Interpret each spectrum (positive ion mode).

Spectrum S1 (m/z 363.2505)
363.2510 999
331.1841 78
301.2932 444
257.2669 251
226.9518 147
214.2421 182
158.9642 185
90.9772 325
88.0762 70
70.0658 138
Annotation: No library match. No confident formula. Low-mass fragments fit 88.0762 C4H10NO+, 70.0658 C4H8N+. Possible markers: 70.0658 (proline immonium). The spectrum may be mixed. RT 402 s. CE 40.

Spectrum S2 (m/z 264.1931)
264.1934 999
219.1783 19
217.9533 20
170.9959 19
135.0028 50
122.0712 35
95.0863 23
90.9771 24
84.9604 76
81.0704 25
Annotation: Ion formula C14H27NNaO2+; adduct and structure open. Another ion of the same compound would help confirm this. The spectrum may be mixed. RT 400 s. CE 40.

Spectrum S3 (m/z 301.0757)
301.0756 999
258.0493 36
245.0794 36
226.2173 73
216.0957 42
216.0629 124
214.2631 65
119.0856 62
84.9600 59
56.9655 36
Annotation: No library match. No confident formula. Low-mass fragments fit 119.0856 C9H11+. The spectrum may be mixed. RT 402 s. CE 40.

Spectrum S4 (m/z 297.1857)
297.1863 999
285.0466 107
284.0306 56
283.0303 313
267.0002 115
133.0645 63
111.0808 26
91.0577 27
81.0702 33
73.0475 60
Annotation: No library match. No confident formula. Low-mass fragments fit 111.0808 C7H11O+, 81.0702 C6H9+. The spectrum may be mixed. RT 402 s. CE 40.

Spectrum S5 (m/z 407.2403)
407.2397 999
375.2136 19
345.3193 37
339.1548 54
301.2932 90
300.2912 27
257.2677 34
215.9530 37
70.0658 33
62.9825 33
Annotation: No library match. No confident formula. Low-mass fragments fit 70.0658 C4H8N+. Possible markers: 70.0658 (proline immonium). RT 400 s. CE 40.

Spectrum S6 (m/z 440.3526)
440.3521 999 precursor
422.3409 122 C29H44NO+ (H2O lost)
409.1623 21
274.1795 50
256.1692 33 C17H22NO+
238.1599 20 C17H20N+
216.1055 30
216.0784 39
146.0959 19 C10H12N+
95.0858 28 C7H11+
Annotation: Best ion formula, uncertain: C29H46NO2+. A better scan would help confirm this. RT 399 s. CE 40.

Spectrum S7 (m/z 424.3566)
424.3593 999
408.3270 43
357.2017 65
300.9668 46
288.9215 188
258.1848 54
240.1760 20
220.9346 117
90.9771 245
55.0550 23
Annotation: Best ion formula, uncertain: C29H46NO+. Another ion of the same compound would help confirm this. RT 402 s. CE 40.

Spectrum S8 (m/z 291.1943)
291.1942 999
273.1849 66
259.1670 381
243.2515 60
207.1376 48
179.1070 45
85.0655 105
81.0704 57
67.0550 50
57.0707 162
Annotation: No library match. No confident formula. Precursor loses H2O to 273.1849. Low-mass fragments fit 85.0655 C5H9O+, 81.0704 C6H9+, 67.0550 C5H7+, 57.0707 C4H9+. RT 405 s. CE 40.

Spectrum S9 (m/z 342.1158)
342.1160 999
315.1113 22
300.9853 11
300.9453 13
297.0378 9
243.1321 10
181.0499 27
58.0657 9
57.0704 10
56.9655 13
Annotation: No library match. No confident formula. Low-mass fragments fit 58.0657 C3H8N+, 57.0704 C4H9+. RT 401 s. CE 40.

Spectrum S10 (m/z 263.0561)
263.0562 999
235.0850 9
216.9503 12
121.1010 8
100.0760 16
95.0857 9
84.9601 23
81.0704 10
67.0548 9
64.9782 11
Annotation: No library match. No confident formula. Low-mass fragments fit 100.0760 C5H10NO+, 67.0548 C5H7+. RT 400 s. CE 40.

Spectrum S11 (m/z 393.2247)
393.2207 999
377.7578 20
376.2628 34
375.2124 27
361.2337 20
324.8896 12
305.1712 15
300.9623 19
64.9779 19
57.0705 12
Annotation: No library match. No confident formula. Low-mass fragments fit 57.0705 C4H9+. RT 399 s. CE 40.

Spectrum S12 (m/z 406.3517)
406.3517 999 precursor
344.3151 123
300.9575 51
300.2898 306 C18H38NO2+
256.2636 149 C16H34NO+
146.1173 49 C7H16NO2+
132.1017 49 C6H14NO2+
88.0763 58 C4H10NO+
70.0658 114 C4H8N+
57.0705 49 C4H9+
Annotation: Tentatively CCCCCCCCCCCCN(CCOCCO)CCOCCOCCO or a related isomer (C22H47NO5, [M+H]+). Class: Organonitrogen compounds. RT 402 s. CE 40.
Structure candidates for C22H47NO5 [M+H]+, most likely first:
- 0.67 CCCCCCCCCCCCN(CCOCCO)CCOCCOCCO
- 0.03 CCCCCCCCCCCCN(CCO)CCOCCOCCOCCO
- 0.30 none of these

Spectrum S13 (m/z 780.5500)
780.5516 658 precursor
721.4787 543 C39H71NaO8P+ (C3H9N lost)
597.4847 590
184.0734 205
146.9818 999 C2H5NaO4P+
95.0861 168 C7H11+
86.0970 668 C5H12N+
81.0704 240 C6H9+
67.0550 212 C5H7+
57.0705 149 C4H9+
Annotation: C42H80NNaO8P+; most likely C42H80NO8P as [M+Na]+. No structure assigned. Class: Glycerophospholipids. RT 403 s. CE 40.

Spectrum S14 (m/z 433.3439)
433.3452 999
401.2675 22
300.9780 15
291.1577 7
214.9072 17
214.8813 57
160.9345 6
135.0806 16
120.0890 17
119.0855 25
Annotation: Ion formula C29H46NaO+; adduct and structure open. Another ion of the same compound would help confirm this. RT 400 s. CE 40.

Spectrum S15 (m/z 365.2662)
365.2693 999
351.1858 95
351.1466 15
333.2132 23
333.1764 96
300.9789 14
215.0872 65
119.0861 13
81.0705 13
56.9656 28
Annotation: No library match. No confident formula. Low-mass fragments fit 119.0861 C9H11+, 81.0705 C6H9+. RT 402 s. CE 40.

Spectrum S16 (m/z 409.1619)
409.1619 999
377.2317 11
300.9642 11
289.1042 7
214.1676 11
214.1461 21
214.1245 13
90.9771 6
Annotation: Best ion formula, uncertain: C22H26NaO6+. A better scan would help confirm this. RT 403 s. CE 40.

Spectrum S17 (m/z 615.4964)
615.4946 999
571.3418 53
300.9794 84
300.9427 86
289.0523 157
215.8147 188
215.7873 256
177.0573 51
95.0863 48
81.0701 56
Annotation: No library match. No confident formula. Low-mass fragments fit 95.0863 C7H11+, 81.0701 C6H9+. RT 401 s. CE 40.

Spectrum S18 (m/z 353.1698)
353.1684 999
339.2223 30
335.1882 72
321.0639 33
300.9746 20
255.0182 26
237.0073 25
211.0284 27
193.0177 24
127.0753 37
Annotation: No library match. No confident formula. The spectrum may be mixed. RT 401 s. CE 40.

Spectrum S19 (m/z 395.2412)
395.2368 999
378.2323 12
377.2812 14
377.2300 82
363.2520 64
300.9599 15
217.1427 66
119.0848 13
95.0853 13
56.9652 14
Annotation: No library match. No confident formula. Low-mass fragments fit 95.0853 C7H11+. RT 405 s. CE 40.

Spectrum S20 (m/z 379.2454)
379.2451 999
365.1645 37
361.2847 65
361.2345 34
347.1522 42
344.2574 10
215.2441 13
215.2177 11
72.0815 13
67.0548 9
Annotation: Best ion formula, uncertain: C20H36NaO5+. A better scan would help confirm this. RT 400 s. CE 40.

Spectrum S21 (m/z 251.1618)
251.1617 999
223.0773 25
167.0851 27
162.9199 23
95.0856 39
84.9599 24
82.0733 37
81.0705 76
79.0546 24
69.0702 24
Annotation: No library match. No confident formula. Low-mass fragments fit 95.0856 C7H11+, 81.0705 C6H9+, 69.0702 C5H9+. RT 401 s. CE 40.

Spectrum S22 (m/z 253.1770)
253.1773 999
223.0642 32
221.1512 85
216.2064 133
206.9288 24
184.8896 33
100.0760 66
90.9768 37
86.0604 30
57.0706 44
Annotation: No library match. No confident formula. Precursor loses CH4O to 221.1512. Low-mass fragments fit 57.0706 C4H9+. RT 400 s. CE 40.

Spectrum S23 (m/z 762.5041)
762.4969 134
458.2357 75
457.2324 999 C21H39NaO7P+
337.2762 95 C21H37O3+
195.0035 66 C3H9NaO6P+
185.0776 96
184.0735 438
124.9998 89
120.9664 113
86.0971 99 C5H12N+
Annotation: Best ion formula, uncertain: C41H74NNaO8P+. RT 401 s. CE 40.
Structure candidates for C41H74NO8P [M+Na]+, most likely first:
- 0.30 LNAPE 18:2/N-18:2, CCCCCC=CCC=CCCCCCCCC(=O)NCCOP(=O)(O)OCC(O)COC(=O)CCCCCCCC=CCC=CCCCCC
- 0.70 none of these

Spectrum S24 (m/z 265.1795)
265.1791 999 precursor
219.1742 67 C15H23O+ (CH2O2 lost)
209.1171 53 C12H17O3+ (C4H8 lost)
203.1431 33 C14H19O+ (C2H6O2 lost)
191.1065 37 C12H15O2+ (C4H10O lost)
163.1116 20 C11H15O+
135.0438 29 C8H7O2+
116.9864 19
98.9758 53
57.0706 422 C4H9+
Annotation: C16H25O3+; most likely C16H24O3 as [M+H]+. No structure assigned. A better scan would help confirm this. RT 405 s. CE 40.
Structure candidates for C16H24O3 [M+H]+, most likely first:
- 0.15 2-(3,5-ditert-butyl-4-hydroxyphenyl)acetic acid, CC(C)(C)c1cc(CC(=O)O)cc(C(C)(C)C)c1O
- 0.03 1-(3,5-ditert-butyl-4-hydroxyphenyl)-2-hydroxyethanone, CC(C)(C)c1cc(C(=O)CO)cc(C(C)(C)C)c1O (in silico)
- 0.82 none of these

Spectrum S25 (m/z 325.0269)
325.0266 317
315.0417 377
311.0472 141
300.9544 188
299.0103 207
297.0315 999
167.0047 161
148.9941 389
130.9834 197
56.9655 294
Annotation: Reads as calcium adduct ion (CaC9H17O8S+). The spectrum may be mixed. RT 401 s. CE 40.

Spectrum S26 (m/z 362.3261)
362.3261 999 precursor
300.2896 286 C18H38NO2+ (C2H6O2 lost)
256.2635 198 C16H34NO+
146.1176 50 C7H16NO2+
132.1021 51 C6H14NO2+
102.0916 36 C5H12NO+
90.9772 49
88.0762 57 C4H10NO+
70.0658 96 C4H8N+
57.0706 36 C4H9+
Annotation: Tentatively CCCCCCCCCCCCN(CCOCCO)CCOCCO or a related isomer (C20H43NO4, [M+H]+). Class: Organonitrogen compounds. RT 403 s. CE 40.
Structure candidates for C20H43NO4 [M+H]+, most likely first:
- 0.55 CCCCCCCCCCCCN(CCOCCO)CCOCCO
- 0.45 none of these

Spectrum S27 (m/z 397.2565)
397.2549 810 precursor
300.9688 41
269.1358 49 C12H22NaO5+
120.0892 41
119.0857 999 C9H11+
Annotation: C20H38NaO6+; most likely C20H38O6 as [M+Na]+. No structure assigned. A better scan would help confirm this. RT 403 s. CE 40.

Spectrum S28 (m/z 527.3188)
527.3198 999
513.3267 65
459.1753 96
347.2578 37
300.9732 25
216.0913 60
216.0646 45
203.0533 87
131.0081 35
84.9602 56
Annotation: Ion formula C26H48NaO9+; adduct and structure open. A better scan would help confirm this. RT 402 s. CE 40.

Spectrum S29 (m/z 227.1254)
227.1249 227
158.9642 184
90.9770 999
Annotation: Best ion formula, uncertain: C10H20NaO4+. The call may need more than this one scan. Much of the strong signal is not assigned to this ion. The spectrum may be mixed. RT 399 s. CE 40.

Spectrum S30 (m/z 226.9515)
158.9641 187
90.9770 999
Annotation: Reads as salt cluster ion (C3HO4F3Na3+). RT 399 s. CE 40.

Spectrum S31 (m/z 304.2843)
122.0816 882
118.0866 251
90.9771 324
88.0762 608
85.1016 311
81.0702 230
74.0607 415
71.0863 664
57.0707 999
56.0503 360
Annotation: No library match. Tentative formulas, best first: C17H38NO3+ (83% of fragment height). Under C17H38NO3+: peaks explained: 122.0816 C4H12NO3+, 118.0866 C5H12NO2+, 88.0762 C4H10NO+, 85.1016 C6H13+, 81.0702 C6H9+, 74.0607 C3H8NO+, 71.0863 C5H11+, 57.0707 C4H9+, 56.0503 C3H6N+. RT 401 s. CE 40.

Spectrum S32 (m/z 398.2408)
398.2415 999 precursor
337.2045 37
319.1944 41
262.9230 7
163.0158 6
120.0891 50
119.0857 89 C9H11+
86.0971 18 C5H12N+
64.9779 10
56.9654 12
Annotation: Likely CC(C)(C)C(=O)Nc1cc(NC(=O)C(C)(C)C)cc(NC(=O)C(C)(C)C)c1 (C21H33N3O3, [M+Na]+). Class: Benzene and substituted derivatives. Another ion of the same compound would help confirm this. RT 403 s. CE 40.

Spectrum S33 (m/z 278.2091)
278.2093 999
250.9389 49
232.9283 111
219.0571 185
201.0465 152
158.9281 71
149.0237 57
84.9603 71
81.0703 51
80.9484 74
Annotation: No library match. No confident formula. Low-mass fragments fit 81.0703 C6H9+. The spectrum may be mixed. RT 405 s. CE 40.

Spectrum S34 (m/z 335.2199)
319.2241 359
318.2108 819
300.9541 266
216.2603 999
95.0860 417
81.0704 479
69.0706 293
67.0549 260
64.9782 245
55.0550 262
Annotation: Best ion formula, uncertain: C20H31O4+. A better scan would help confirm this. RT 405 s. CE 40.

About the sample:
Organism: Triticum aestivum
Acquired on: Thermo Q Exactive HF-X Orbitrap
Method: positive polarity, C18
Material: grain
Strain: Zhengmai 7698
Extract: 80% methanol
Run details: sample source: wheat grains; cultivar: ZM7698
Study: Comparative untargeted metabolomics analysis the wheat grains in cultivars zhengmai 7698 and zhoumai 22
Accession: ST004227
